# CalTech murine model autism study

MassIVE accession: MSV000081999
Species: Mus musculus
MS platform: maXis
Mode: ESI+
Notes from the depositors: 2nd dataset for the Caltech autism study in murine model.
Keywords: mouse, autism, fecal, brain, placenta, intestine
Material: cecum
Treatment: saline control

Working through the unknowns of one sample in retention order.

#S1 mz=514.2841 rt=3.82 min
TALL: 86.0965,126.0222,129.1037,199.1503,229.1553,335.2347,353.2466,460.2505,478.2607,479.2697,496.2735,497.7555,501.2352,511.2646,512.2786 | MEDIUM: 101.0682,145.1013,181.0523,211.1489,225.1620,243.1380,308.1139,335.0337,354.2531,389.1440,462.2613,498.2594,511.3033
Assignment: Mass differences fit H2O to 496.2735. The ion is C26H44NO7S+.

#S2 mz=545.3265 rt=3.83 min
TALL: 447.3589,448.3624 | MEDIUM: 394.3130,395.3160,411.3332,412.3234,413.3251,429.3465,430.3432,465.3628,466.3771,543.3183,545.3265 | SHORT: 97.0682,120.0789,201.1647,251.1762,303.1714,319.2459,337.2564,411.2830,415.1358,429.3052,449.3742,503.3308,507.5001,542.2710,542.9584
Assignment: C27H49N2O7S+; most likely C27H48N2O7S as [M+H]+. No structure assigned.
Candidates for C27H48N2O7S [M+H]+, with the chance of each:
- CC(CCC(=O)NCCCN)C1CCC2C3C(O)CC4CC(OS(=O)(=O)O)CCC4(C)C3CC(O)C12C (in silico): 0.17
- CC(CCC(=O)NCCCN)C1CCC2C3C(OS(=O)(=O)O)CC4CC(O)CCC4(C)C3CC(O)C12C (in silico): 0.04
- none of these: 0.79

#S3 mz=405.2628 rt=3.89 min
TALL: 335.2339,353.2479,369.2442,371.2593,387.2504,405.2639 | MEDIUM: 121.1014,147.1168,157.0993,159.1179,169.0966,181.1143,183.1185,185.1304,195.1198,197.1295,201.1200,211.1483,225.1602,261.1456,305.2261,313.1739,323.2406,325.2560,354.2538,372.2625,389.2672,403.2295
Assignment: Main product ions: 211.1483 C16H19+, 147.1168 C11H15+, 121.1014 C9H13+. The ion is C24H37O5+.

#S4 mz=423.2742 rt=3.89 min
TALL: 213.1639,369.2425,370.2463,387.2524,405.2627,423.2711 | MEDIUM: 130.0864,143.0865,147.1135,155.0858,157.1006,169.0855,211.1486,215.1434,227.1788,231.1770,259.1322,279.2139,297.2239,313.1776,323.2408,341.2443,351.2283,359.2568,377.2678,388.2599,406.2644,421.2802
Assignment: Mass differences fit 2 H2O to 387.2524, 3 H2O to 369.2425. By mass alone: 157.1006 C12H13+, 155.0858 C12H11+. Formula candidates: C24H39O6+ 0.94. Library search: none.

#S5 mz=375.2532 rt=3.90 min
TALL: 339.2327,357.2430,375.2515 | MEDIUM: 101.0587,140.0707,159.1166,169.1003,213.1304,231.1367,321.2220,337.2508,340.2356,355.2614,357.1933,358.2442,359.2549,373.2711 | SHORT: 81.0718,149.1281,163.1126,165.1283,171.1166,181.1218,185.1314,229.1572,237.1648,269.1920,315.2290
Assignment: Mass differences fit H2O to 357.2430, 2 H2O to 339.2327, 3 H2O to 321.2220. Main product ions: 357.2430 C23H33O3+, 339.2327 C23H31O2+. C23H35O4+; most likely C23H34O4 as [M+H]+. No structure assigned.
Candidates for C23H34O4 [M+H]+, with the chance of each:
- Digitoxigenin, CC12CCC(O)CC1CCC1C2CCC2(C)C(C3=CC(=O)OC3)CCC12O: 0.07
- CC12CCCCC1CC(O)C1C2CCC2(C)C(C3=CC(=O)OC3)CCC12O: 0.04
- CC12CCC3C(CCC4C(O)CCC(O)C43C)C1CCC2C1=CC(=O)OC1: 0.03
- none of these: 0.86

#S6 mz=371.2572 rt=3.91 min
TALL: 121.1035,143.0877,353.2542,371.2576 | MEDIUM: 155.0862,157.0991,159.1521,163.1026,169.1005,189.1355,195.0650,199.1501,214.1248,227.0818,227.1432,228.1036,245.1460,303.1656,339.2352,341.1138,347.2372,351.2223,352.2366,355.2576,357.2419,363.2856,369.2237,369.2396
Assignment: Ion formula probably C24H35O3+. Some main peaks are unassigned, so the spectrum may be mixed.

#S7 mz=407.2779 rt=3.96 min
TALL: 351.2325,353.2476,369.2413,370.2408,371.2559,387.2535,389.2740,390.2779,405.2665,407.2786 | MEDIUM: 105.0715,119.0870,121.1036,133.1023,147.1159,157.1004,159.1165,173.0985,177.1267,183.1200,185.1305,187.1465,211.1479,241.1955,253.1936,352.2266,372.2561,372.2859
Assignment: Mass differences fit 2 H2O to 371.2559, 3 H2O to 353.2476. The ion is C24H39O5+. This scan alone may not settle the call.

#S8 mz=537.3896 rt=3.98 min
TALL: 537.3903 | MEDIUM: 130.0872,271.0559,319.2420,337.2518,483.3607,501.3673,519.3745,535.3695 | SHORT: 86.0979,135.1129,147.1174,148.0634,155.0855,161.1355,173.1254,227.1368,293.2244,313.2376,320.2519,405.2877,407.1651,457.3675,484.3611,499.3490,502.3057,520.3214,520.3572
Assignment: C30H53N2O6+; most likely C30H52N2O6 as [M+H]+. No structure assigned.

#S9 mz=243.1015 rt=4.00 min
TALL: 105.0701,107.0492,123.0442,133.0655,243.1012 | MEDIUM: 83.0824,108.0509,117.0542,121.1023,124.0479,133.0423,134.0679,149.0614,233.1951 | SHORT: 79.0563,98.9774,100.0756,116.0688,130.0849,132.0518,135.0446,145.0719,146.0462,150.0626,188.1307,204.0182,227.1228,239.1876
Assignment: C15H15O3+; most likely C15H14O3 as [M+H]+. No structure assigned. This scan alone may not settle the call.
Candidates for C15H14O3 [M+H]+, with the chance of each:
- Equol, Oc1ccc(C2COc3cc(O)ccc3C2)cc1: 0.31
- 3-(3-hydroxyphenyl)-3,4-dihydro-2H-1-benzopyran-7-ol, Oc1cccc(C2COc3cc(O)ccc3C2)c1: 0.04
- none of these: 0.65

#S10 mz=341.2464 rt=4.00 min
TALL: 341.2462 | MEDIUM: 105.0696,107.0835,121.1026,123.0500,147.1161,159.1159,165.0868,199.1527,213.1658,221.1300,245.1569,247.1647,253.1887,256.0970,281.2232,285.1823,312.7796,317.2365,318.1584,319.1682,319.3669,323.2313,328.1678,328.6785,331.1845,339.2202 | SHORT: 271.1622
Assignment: Ion formula probably C23H33O2+. This scan alone may not settle the call.

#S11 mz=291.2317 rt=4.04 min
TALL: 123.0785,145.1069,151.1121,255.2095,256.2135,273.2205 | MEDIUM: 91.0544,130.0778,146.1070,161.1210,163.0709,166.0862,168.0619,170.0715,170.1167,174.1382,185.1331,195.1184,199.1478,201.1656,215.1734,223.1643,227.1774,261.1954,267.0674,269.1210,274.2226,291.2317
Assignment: Mass differences fit H2O to 273.2205. The ion is C19H31O2+. Some main peaks are unassigned, so the spectrum may be mixed.

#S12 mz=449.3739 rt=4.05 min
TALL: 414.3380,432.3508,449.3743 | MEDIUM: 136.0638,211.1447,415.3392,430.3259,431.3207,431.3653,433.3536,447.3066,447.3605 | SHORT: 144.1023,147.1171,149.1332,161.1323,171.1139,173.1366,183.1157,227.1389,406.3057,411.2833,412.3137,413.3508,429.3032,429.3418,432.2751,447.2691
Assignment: Mass differences fit H2O + NH3 to 414.3380. The ion is C27H49N2O3+.

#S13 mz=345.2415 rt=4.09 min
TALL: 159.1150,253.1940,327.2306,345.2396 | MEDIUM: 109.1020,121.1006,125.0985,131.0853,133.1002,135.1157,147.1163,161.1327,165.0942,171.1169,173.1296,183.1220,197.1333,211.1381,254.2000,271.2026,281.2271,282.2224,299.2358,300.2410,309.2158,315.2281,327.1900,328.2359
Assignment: Mass differences fit H2O to 327.2306, CH2O2 to 299.2358. By mass alone: 161.1327 C12H17+, 147.1163 C11H15+, 121.1006 C9H13+. No formula scored well. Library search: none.

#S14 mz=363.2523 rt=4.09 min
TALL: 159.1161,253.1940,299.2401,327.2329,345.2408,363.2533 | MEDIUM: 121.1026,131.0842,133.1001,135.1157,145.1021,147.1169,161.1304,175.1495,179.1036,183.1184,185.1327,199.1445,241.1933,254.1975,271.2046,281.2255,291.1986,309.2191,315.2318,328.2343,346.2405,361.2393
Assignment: Mass differences fit H2O to 345.2408. C22H35O4+; most likely C22H34O4 as [M+H]+. No structure assigned.

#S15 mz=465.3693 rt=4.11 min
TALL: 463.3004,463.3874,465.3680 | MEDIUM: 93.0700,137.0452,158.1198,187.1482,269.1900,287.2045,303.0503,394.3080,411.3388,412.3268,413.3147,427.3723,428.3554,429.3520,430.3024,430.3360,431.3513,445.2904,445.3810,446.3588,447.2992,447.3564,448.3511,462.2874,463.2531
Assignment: Mass differences fit 3 H2O to 411.3388. The ion is C27H49N2O4+. This scan alone may not settle the call.

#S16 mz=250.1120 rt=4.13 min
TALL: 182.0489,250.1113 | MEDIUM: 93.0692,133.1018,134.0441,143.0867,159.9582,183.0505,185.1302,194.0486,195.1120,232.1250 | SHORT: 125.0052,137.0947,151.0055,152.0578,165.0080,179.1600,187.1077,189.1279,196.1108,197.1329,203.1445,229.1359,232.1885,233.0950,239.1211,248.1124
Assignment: Mass differences fit C4H8 to 194.0486, C5H8 to 182.0489. C11H16N5S+; most likely C11H15N5S as [M+H]+. No structure assigned. This scan alone may not settle the call.
Candidates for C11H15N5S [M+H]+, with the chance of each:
- N-(3-methylbut-2-enyl)-2-methylsulfanyl-7H-purin-6-amine, CSc1nc(NCC=C(C)C)c2[nH]cnc2n1: 0.31
- none of these: 0.69

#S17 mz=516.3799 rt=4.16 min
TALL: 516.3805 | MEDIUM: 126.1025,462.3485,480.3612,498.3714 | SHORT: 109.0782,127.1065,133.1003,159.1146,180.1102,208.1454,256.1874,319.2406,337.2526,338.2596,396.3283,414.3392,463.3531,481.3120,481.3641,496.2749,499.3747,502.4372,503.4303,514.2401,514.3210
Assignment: Mass differences fit 3 H2O to 462.3485. By mass alone: 126.1025 C6H12N3+. No formula scored well. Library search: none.

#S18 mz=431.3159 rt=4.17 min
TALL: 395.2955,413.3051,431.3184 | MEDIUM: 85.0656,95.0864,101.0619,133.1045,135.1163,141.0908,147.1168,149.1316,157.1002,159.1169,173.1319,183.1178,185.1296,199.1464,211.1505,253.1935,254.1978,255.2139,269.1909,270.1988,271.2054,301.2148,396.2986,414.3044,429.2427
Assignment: Mass differences fit H2O to 413.3051, 2 H2O to 395.2955. By mass alone: 159.1169 C12H15+, 147.1168 C11H15+, 141.0908 C8H13O2+. Formula candidates: C27H43O4+ 0.95. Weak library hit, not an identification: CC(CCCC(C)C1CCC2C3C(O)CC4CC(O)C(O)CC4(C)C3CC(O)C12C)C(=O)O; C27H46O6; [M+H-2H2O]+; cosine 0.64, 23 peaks.

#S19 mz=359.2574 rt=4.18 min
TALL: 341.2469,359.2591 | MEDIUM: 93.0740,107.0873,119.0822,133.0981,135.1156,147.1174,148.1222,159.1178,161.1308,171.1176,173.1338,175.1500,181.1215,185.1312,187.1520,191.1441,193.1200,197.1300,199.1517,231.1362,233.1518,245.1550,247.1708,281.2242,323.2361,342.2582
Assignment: Mass differences fit H2O to 341.2469, 2 H2O to 323.2361. The ion is C23H35O3+. This scan alone may not settle the call.
